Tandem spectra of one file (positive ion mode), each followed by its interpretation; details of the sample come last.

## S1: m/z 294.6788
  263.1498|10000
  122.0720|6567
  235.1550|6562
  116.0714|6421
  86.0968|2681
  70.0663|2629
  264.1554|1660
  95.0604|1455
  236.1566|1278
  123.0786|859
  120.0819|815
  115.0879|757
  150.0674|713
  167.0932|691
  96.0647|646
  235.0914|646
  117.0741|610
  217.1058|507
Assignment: Fragments with one fitting formula: 86.0968 C5H12N+. Often a marker: 86.0968 (leucine or isoleucine immonium); isomers are possible. Formula: undetermined. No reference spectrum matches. RT 160 s.

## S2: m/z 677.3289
  270.1450|10000 = C12H20N3O4+
  677.3317|5039 = C35H45N6O8+ precursor
  173.0914|4211 = C7H13N2O3+
  120.0807|3423 = C8H10N+
  233.1288|3049 = C13H17N2O2+
  217.1342|3025 = C13H17N2O+
  70.0676|2554
  261.1264|2458 = C17H15N3+•
  155.0821|1770 = C7H11N2O2+
  116.0722|1635
  527.2827|1466 = C23H39N6O8+
  430.2346|1335 = C23H32N3O5+
  582.2511|1288
  408.1892|1250
  417.2126|1250 = C21H29N4O5+
  226.1179|1213 = C10H16N3O3+
  136.0757|1199 = C8H10NO+
  229.1537|1171
Assignment: [M+H]+ of C35H44N6O8; a weak lead is NC(Cc1ccc(O)cc1)C(=O)N1CCCC1C(=O)NC(Cc1ccccc1)C(=O)N1CCCC1C(=O)NCC(=O)N1CCCC1C(=O)O or something close to it. (p = 0.69). RT 174 s.
Candidates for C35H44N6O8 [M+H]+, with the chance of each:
- NC(Cc1ccc(O)cc1)C(=O)N1CCCC1C(=O)NC(Cc1ccccc1)C(=O)N1CCCC1C(=O)NCC(=O)N1CCCC1C(=O)O: 69%
- none of these: 31%

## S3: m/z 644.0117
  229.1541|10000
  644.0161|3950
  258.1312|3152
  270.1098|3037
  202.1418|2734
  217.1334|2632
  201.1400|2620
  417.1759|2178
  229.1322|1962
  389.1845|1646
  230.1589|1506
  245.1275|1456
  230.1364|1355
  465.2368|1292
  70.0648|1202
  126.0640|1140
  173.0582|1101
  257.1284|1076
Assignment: Fragments with one fitting formula: 70.0648 C4H8N+. Formula: undetermined. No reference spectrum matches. RT 189 s.

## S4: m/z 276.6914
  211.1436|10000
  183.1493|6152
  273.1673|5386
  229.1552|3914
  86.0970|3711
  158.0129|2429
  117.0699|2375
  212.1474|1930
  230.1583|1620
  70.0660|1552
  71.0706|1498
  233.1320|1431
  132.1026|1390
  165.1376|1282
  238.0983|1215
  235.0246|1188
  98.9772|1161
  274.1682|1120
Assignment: Formula: undetermined. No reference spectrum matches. RT 200 s.

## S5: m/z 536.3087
  229.1538|10000
  326.2079|9370 = C16H28N3O4+
  70.0662|3000
  230.1571|1982
  327.2116|1809
  126.0556|1192 = C6H8NO2+
  377.6828|1083
  183.1133|1019 = C9H15N2O2+
  217.1348|856
  139.1241|845
  201.1268|823 = C14H17O+
  328.2170|704
  245.1303|693
  279.0847|672
  195.1143|661
  355.6941|650
  302.1404|639
  326.0645|639
Assignment: Likely formula C26H41N5O7 ([M+H]+, ion C26H42N5O7+). This scan alone may not settle the call. (p = 0.78). RT 201 s.
Candidates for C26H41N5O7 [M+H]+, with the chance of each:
- CCC(C)C(NC(=O)C1CCCN1C(=O)C1CCCN1C(=O)C(NC(=O)C1CCC(=O)N1)C(C)C)C(=O)O (in silico): 7%
- CC(C)CC(NC(=O)C1CCCN1C(=O)C1CCCN1C(=O)C(NC(=O)C1CCC(=O)N1)C(C)C)C(=O)O (in silico): 5%
- none of these: 88%

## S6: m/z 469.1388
  246.0639|10000 = C12H10N2O4+•
  247.0713|1967 = C12H11N2O4+
  70.0658|1207 = C4H8N+
  251.0948|950
  213.1246|793
  295.1967|793
  313.1967|793
  86.0995|782
  166.0875|693
  323.2231|670
  116.0680|626
  417.6760|603
  118.0881|592
  347.1595|592
  141.0668|581 = C6H9N2O2+
  223.1462|581
  246.0909|581 = C17H12NO+
  351.1426|581
Assignment: Best ion formula, uncertain: C27H21N2O6+. (p = 0.77). RT 208 s.

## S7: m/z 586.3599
  263.1392|10000 = C14H19N2O3+
  211.1447|3379 = C11H19N2O2+
  183.1485|2791 = C10H19N2O+
  324.2291|1207 = C17H30N3O3+
  586.3629|1105 = C31H48N5O6+ precursor
  212.1501|800
  376.2190|742 = C15H30N5O6+
  86.0982|654
  265.1465|610
  110.0709|596 = C5H8N3+
  264.1423|530
  188.0740|509
  98.0610|480 = C5H8NO+
  132.0813|472 = C9H10N+
  439.4689|450
  454.2382|421
  233.0659|400
  428.2212|400
Assignment: [M+H]+ of C31H47N5O6; a weak lead is CC(C)CC(N)C(=O)N1CCCC1C(=O)NC(CC(C)C)C(=O)N1CCCC1C(=O)NC(Cc1ccccc1)C(=O)O or something close to it. (p = 0.52). RT 209 s.
Candidates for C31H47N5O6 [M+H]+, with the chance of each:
- CC(C)CC(N)C(=O)N1CCCC1C(=O)NC(CC(C)C)C(=O)N1CCCC1C(=O)NC(Cc1ccccc1)C(=O)O: 33%
- none of these: 67%

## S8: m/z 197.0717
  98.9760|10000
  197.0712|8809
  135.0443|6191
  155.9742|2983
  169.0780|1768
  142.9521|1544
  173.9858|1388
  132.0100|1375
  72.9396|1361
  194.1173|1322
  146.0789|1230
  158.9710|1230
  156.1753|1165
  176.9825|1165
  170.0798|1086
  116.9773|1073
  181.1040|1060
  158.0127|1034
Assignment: Losses from the precursor: CO to 169.0780. Formula: undetermined. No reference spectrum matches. RT 214 s.

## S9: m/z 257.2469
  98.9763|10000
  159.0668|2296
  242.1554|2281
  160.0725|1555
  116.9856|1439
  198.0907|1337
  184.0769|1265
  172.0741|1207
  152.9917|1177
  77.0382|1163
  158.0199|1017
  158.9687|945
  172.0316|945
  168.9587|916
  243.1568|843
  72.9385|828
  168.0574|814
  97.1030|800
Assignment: Best ion formula, uncertain: C16H33O2+. Much of the strong signal is not assigned to this ion. RT 214 s.

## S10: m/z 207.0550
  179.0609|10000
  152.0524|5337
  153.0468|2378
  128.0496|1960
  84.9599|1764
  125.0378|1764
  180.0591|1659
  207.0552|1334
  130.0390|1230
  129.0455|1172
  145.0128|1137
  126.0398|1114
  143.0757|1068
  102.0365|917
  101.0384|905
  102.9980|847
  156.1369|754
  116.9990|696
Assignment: Composition C13H7N2O+; not identified further. RT 229 s.

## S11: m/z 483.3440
  412.2854|10000 = C26H38NO3+
  337.2526|5264 = C24H33O+
  413.2839|4397
  319.2439|3464
  430.2946|2325 = C26H40NO4+
  227.1434|2218 = C16H19O+
  470.2917|2125
  213.1637|2118 = C16H21+
  158.0809|1415 = C7H12NO3+
  338.2591|1401
  211.1493|1281
  201.1653|1146
  224.1298|1093
  228.1428|958
  173.1302|931
  209.1354|885
  241.1978|771
  243.1792|757
Assignment: Tentatively glycocholic acid, CC(CCC(=O)NCC(=O)O)C1CCC2C3C(O)CC4CC(O)CCC4(C)C3CC(O)C12C (C26H43NO6, [M+NH4]+). Likely class: Steroids and steroid derivatives. (p = 0.68). RT 254 s.
Candidates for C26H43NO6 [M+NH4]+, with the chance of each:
- glycocholic acid, CC(CCC(=O)NCC(=O)O)C1CCC2C3C(O)CC4CC(O)CCC4(C)C3CC(O)C12C: 68%
- glycohyocholic acid, CC(CCC(=O)NCC(=O)O)C1CCC2C3C(O)C(O)C4CC(O)CCC4(C)C3CCC12C: 6%
- CC(CCC(=O)NCC(=O)O)C1CCC2C3(O)CCC4CC(O)CCC4(C)C3CC(O)C12C: 3%
- none of these: 23%

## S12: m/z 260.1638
  159.0679|10000 = C10H9NO+•
  98.9758|6528
  260.1636|6309 = C16H22NO2+ precursor
  186.0913|4714 = C12H12NO+
  175.0620|3191 = C10H9NO2+•
  162.0553|2332 = C9H8NO2+
  172.0760|2213 = C11H10NO+
  184.0714|1967
  158.0610|1941 = C10H8NO+
  144.0446|1362 = C9H6NO+
  160.0743|1320
  198.0910|1285 = C13H12NO+
  158.0138|911
  130.0701|894
  147.0704|859
  98.9968|766
  70.9621|689
  187.0947|638
Assignment: Likely formula C16H21NO2 ([M+H]+, ion C16H22NO2+). Likely class: Quinolines and derivatives. (p = 0.90). RT 282 s.
Candidates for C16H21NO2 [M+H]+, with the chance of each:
- 2-(7-hydroxyheptyl)-1H-quinolin-4-one, O=c1cc(CCCCCCCO)[nH]c2ccccc12: 10%
- none of these: 90%

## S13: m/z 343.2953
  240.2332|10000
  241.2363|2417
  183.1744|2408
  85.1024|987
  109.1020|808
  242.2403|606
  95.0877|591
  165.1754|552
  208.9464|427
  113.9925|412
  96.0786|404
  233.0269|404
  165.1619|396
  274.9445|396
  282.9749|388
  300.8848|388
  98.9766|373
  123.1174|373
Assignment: Ranked ion formulas (unconfirmed): C19H39N2O3+, score 0.21. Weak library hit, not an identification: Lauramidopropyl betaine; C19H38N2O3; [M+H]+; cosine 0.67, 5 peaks. RT 283 s.

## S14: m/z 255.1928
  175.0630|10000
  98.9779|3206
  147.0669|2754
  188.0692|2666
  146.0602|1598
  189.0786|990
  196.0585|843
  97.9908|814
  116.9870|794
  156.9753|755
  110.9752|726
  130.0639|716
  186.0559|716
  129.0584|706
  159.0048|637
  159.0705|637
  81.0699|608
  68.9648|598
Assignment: Formula: undetermined. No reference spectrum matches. RT 327 s.

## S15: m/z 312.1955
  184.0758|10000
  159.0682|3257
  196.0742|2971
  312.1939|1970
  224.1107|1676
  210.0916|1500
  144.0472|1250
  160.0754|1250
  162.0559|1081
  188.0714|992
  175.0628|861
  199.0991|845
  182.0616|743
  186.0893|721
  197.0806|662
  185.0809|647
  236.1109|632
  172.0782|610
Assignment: Ranked ion formulas (unconfirmed): C20H26NO2+, score 0.61. Top candidate: [M+H]+ of C20H25NO2. Assuming C20H26NO2+: assigned ions: 210.0916 C14H12NO+, 188.0714 C11H10NO2+, 184.0758 C12H10NO+, 162.0559 C9H8NO2+, 160.0754 C10H10NO+. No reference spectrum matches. RT 346 s.

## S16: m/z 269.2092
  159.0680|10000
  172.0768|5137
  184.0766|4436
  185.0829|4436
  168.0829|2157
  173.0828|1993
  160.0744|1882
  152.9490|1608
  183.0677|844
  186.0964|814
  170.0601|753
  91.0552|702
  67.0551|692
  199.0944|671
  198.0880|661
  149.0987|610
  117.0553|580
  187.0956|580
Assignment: Formula: undetermined. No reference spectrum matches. RT 355 s.

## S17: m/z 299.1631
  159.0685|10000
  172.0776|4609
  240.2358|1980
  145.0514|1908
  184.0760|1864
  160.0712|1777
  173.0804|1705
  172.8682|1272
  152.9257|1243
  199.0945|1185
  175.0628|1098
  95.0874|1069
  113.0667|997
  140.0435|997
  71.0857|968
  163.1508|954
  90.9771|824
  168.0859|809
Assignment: Fragments with one fitting formula: 71.0857 C5H11+. Formula: undetermined. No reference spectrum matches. RT 366 s.

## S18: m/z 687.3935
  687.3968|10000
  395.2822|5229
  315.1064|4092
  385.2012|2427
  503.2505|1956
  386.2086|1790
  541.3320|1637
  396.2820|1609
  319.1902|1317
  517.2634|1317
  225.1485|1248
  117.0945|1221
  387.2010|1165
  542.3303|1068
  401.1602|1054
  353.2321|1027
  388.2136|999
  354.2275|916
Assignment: Best ion formula, uncertain: C33H60NaO13+. This scan alone may not settle the call. RT 376 s.

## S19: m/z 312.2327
  159.0680|10000 = C10H9NO+•
  312.2317|6675 = C21H30NO+ precursor
  172.0763|5527 = C11H10NO+
  186.0909|2729 = C12H12NO+
  173.0814|1604
  160.0732|1528
  158.0617|1116
  200.1082|1078
  198.0926|977
  162.0551|905
  144.0488|757
  214.1257|718
  188.0708|690
  130.0655|512 = C9H8N+
  183.0710|512
  184.0780|512
  95.0858|412 = C7H11+
  101.9525|402
Assignment: Likely formula C21H29NO ([M+H]+, ion C21H30NO+). This scan alone may not settle the call. (p = 0.72). RT 380 s.
Candidates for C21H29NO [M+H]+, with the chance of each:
- CCCCCCCCC=CCCc1cc(=O)c2ccccc2[nH]1 (in silico): 6%
- 2-(3'-(2'-hexylcyclopropyl)propyl)-4-hydroxyquinoline, CCCCCCC1CC1CCCc1cc(=O)c2ccccc2[nH]1: 5%
- none of these: 89%

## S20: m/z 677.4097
  293.1233|10000 = C12H21O8+
  153.1283|9341 = C10H17O+
  171.1376|8604 = C10H19O2+
  239.0918|8545 = C12H15O5+
  137.1328|8540 = C10H17+
  147.0663|6606
  129.0535|6587
  111.0448|5752 = C6H7O2+
  257.1014|4312 = C12H17O6+
  161.1316|4165 = C12H17+
  179.1434|4111 = C12H19O+
  275.1125|4038 = C12H19O7+
  153.0555|3665 = C8H9O3+
  171.0649|3271 = C8H11O4+
  135.1176|3118 = C10H15+
  197.1531|2698 = C12H21O2+
  201.0756|2363 = C9H13O5+
  154.1302|1890
Assignment: Likely formula C34H60O13 ([M+H]+, ion C34H61O13+). Likely class: Fatty Acyls. (p = 0.81). RT 382 s.
Candidates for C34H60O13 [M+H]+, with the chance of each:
- CCCCCCCC=CC(CC(=O)O)OC(=O)CC(CCCCCCC)OC1OC(C)C(O)C(O)C1OC1OC(C)C(O)C(O)C1O (in silico): 10%
- CCCCCC=CCCC(CC(=O)OC(CCCCCCC)CC(=O)O)OC1OC(C)C(O)C(O)C1OC1OC(C)C(O)C(O)C1O: 3%
- none of these: 87%

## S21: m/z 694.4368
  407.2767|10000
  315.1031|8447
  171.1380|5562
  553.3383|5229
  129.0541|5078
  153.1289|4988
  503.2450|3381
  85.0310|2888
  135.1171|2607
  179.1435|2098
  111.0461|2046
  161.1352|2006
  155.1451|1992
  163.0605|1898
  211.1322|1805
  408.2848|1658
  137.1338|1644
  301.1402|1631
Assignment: Composition C34H64NO13+; not identified further. This ion alone may not settle the call. RT 384 s.

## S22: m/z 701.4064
  701.4069|10000
  315.1058|3635 = C12H20NaO8+
  409.2931|3574 = C22H42NaO5+
  503.2457|1838 = C22H40NaO11+
  555.3513|1685 = C28H52NaO9+
  211.1299|1049 = C10H20NaO3+
  410.2933|854
  556.3582|684
  504.2547|649
  333.1157|450 = C12H22NaO9+
  153.1321|443
  316.1086|435
  169.0479|419 = C6H10NaO4+
  357.1907|345 = C18H29O7+
  199.1676|333
  171.1386|310 = C10H19O2+
  85.0293|260 = C4H5O2+
  212.1381|257
Assignment: [M+Na]+ of C34H62O13; a weak lead is CCCCCCCCCC(CC(=O)O)OC(=O)CC(CCCCCCC)OC1OC(C)C(O)C(O)C1OC1OC(C)C(O)C(O)C1O or something close to it. Likely class: Fatty Acyls. (p = 0.52). RT 400 s.
Candidates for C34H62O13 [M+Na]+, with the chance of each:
- CCCCCCCCCC(CC(=O)O)OC(=O)CC(CCCCCCC)OC1OC(C)C(O)C(O)C1OC1OC(C)C(O)C(O)C1O: 38%
- none of these: 62%

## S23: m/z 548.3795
  153.1278|10000 = C10H17O+
  357.1875|8394
  171.1379|7871 = C10H19O2+
  407.2755|7607
  137.1320|6230 = C10H17+
  211.1299|4988
  135.1178|4836 = C10H15+
  179.1429|3372 = C12H19O+
  121.1026|1992
  133.1040|1716
  212.1324|1454
  71.0517|1416
  138.1345|1390
  85.0299|1254
  155.1433|1128 = C10H19O+
  189.1479|1128 = C10H21O3+
  113.0966|1115 = C7H13O+
  127.0727|1065
Assignment: [M+NH4]+ of C28H50O9; a weak lead is CCCCC=CCCCC(CC(=O)OC(CCCCCCC)CC(=O)O)OC1OC(C)C(O)C(O)C1O or something close to it. Likely class: Fatty Acyls. (p = 0.51). RT 414 s.
Candidates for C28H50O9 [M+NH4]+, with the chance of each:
- CCCCC=CCCCC(CC(=O)OC(CCCCCCC)CC(=O)O)OC1OC(C)C(O)C(O)C1O: 27%
- CCCCCCC=CCC(CC(=O)O)OC(=O)CC(CCCCCCC)OC1OC(C)C(O)C(O)C1O (in silico): 3%
- none of these: 70%

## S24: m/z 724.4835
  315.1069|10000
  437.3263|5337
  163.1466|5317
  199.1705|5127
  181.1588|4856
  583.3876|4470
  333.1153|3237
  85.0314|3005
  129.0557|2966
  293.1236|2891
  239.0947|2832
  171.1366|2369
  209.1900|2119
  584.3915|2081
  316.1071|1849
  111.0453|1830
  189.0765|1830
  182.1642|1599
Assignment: Best ion formula, uncertain: C36H70NO13+. This ion alone may not settle the call. RT 438 s.

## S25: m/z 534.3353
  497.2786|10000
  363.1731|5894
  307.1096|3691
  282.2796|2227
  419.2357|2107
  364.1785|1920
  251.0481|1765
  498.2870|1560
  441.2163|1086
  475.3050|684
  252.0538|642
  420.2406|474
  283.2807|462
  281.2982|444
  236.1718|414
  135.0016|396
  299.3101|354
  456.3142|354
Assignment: Composition C30H49NO5P+; not identified further. RT 496 s.

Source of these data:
Species: Pseudomonas aeruginosa
Acquired on: maXis
Strain: PA14
Method: Bruker maXis LC-MS/MS
Title: MIMB Feature Based Molecular Networking for Metabolite Annotation Sample Data
